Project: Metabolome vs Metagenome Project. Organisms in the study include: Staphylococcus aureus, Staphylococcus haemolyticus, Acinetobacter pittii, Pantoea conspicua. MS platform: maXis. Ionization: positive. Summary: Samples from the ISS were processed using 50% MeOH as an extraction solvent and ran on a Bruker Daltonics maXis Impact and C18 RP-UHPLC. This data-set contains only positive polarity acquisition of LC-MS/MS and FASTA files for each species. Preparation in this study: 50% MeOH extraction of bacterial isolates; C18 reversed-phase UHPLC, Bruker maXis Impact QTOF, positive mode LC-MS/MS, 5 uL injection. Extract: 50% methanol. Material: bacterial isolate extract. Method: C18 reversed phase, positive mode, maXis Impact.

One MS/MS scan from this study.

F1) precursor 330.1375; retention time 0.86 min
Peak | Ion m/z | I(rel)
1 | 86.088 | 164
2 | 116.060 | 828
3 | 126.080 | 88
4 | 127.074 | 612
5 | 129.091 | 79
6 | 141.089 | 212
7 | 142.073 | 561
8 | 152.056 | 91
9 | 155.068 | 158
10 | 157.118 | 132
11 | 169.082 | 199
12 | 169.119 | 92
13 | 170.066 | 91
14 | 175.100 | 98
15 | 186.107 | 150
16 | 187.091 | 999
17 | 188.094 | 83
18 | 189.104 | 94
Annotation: Small ions: 129.091 C7H13O2+.
